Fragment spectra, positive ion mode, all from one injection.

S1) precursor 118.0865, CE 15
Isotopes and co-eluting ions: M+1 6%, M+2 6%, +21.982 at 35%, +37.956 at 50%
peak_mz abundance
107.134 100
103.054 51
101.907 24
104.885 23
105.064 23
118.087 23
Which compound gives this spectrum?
Ion formula probably C5H12NO2+. Much of the strong signal is not assigned to this ion. Observed at 13.4 min.

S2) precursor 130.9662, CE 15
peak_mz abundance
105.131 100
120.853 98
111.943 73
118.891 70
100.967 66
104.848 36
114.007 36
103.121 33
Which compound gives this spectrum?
Reads as inorganic or metal-containing ion. A better scan would help confirm this. The spectrum may be mixed. Observed at 13.7 min.

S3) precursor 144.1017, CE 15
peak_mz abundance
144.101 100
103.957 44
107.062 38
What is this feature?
Ion formula probably C7H14NO2+. A better scan would help confirm this. The spectrum may be mixed. Observed at 12.8 min.

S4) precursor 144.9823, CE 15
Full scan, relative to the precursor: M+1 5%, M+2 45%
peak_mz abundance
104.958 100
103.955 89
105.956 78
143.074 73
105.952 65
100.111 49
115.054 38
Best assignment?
Reads as inorganic or metal-containing ion. A better scan would help confirm this. Observed at 13.2 min.

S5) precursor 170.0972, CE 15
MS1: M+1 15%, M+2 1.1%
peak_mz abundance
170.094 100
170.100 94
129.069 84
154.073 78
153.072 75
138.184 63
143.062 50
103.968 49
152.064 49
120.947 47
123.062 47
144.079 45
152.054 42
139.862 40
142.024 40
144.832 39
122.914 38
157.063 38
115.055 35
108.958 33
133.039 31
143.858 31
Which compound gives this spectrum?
Composition C12H12N+; not identified further. A better scan would help confirm this. Much of the strong signal is not assigned to this ion. Observed at 12.8 min.

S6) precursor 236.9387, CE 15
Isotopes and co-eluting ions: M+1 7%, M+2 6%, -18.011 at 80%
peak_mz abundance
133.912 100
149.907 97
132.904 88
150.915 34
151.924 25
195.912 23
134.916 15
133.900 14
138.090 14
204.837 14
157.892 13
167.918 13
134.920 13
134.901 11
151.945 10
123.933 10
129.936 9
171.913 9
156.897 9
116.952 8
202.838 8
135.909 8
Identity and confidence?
Reads as inorganic or metal-containing ion. Observed at 13.7 min.

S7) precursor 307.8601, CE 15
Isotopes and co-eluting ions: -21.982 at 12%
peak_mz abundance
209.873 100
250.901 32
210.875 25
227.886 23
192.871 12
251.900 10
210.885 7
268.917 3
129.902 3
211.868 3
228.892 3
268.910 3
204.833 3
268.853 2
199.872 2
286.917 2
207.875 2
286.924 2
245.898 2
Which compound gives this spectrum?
Reads as inorganic or metal-containing ion. Observed at 13.9 min.

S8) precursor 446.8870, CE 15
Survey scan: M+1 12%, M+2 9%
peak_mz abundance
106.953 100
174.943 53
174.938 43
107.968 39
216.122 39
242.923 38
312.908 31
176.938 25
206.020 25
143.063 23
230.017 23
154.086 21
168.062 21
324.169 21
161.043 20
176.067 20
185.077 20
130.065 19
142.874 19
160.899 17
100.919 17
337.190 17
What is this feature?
Reads as inorganic or metal-containing ion. A better scan would help confirm this. Observed at 13.4 min.

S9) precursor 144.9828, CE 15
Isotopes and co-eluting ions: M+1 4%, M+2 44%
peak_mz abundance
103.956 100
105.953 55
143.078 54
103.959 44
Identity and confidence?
Ion formula probably C5H2N2NaS+. A better scan would help confirm this. Much of the strong signal is not assigned to this ion. Observed at 12.3 min.

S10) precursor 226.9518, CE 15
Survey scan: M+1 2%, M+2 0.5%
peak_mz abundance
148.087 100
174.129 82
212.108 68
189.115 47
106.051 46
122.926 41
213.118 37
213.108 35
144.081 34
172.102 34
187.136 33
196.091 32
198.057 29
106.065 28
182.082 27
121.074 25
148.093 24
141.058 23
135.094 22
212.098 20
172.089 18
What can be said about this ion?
No formula scored well. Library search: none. Observed at 13.3 min.

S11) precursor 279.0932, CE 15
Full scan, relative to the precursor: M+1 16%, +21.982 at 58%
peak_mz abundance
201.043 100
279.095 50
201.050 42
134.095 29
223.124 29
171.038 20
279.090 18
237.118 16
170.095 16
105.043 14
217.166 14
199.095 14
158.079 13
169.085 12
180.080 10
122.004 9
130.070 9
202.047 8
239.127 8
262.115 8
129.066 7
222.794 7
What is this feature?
Ion formula probably C18H16OP+. Much of the strong signal is not assigned to this ion. Observed at 13.1 min.

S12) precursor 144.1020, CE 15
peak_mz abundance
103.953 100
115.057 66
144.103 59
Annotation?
Ion formula probably C7H14NO2+. A better scan would help confirm this. Much of the strong signal is not assigned to this ion. The spectrum may be mixed. Observed at 12.2 min.

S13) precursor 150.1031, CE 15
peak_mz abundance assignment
108.057 100 C5H6N3+ (C3H6 lost)
136.839 46
109.075 42 C6H9N2+ (C2H3N lost)
110.083 36
What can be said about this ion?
Composition C8H12N3+; not identified further. A better scan would help confirm this. The spectrum may be mixed. Observed at 12.4 min.

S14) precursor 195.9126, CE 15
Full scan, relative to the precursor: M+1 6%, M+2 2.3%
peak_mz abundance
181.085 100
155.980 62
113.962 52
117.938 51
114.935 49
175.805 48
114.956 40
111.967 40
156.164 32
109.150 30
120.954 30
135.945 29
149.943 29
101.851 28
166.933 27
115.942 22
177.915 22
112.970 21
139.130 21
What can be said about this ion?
Reads as inorganic or metal-containing ion. A better scan would help confirm this. Observed at 13.9 min.

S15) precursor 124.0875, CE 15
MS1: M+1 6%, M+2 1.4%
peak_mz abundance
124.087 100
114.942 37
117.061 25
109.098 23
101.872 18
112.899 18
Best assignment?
Ion formula probably C6H10N3+. A better scan would help confirm this. Observed at 12.5 min.

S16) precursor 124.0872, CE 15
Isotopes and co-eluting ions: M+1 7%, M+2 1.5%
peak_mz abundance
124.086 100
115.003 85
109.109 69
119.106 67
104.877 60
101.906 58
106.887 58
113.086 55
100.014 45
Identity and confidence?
Ion formula probably C6H10N3+. May be an in-source fragment. Much of the strong signal is not assigned to this ion. Observed at 13.3 min.

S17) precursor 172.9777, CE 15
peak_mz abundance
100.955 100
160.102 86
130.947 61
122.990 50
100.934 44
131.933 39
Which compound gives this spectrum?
Reads as inorganic or metal-containing ion. A better scan would help confirm this. The spectrum may be mixed. Observed at 13.8 min.

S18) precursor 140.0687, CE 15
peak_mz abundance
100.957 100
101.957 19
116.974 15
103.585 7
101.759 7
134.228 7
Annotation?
Reads as inorganic or metal-containing ion. The spectrum may be mixed. Observed at 13.4 min.

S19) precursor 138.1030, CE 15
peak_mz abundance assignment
138.105 100
138.100 80
122.084 46
121.077 43 C7H9N2+ (NH3 lost)
124.074 31
Annotation?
C7H12N3+; most likely C7H11N3 as [M+H]+. No structure assigned. The spectrum may be mixed. Observed at 13.1 min.
Candidates for C7H11N3 [M+H]+, with the chance of each: 2-methanimidoyl-6-methyl-4H-pyridin-1-amine, CC1=CCC=C(C=N)N1N: 15%; not listed: 85%

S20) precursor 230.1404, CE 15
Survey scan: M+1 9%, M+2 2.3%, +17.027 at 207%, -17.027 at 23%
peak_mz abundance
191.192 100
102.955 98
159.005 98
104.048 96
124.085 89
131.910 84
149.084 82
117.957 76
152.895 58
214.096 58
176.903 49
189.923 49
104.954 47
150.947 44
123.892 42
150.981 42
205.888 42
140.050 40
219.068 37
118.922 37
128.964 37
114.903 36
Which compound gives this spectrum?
Ion formula probably C12H16N5+. This ion alone may not settle the call. Much of the strong signal is not assigned to this ion. Observed at 13.4 min.

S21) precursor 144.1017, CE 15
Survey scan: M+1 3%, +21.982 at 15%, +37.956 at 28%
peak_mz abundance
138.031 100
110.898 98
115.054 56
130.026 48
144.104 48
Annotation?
Composition C7H14NO2+; not identified further. Much of the strong signal is not assigned to this ion. Observed at 13.9 min.

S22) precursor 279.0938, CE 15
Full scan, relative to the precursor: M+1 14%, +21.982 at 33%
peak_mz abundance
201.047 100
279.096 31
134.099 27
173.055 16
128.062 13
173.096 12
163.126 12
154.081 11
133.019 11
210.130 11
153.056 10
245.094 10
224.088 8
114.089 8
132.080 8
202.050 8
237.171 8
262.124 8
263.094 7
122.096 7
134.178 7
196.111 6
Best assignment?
Tentatively Triphenylphosphine oxide, O=P(c1ccccc1)(c1ccccc1)c1ccccc1 (C18H15OP, [M+H]+). Observed at 12.7 min.

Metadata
Instrument: Waters SYNAPT G2-S
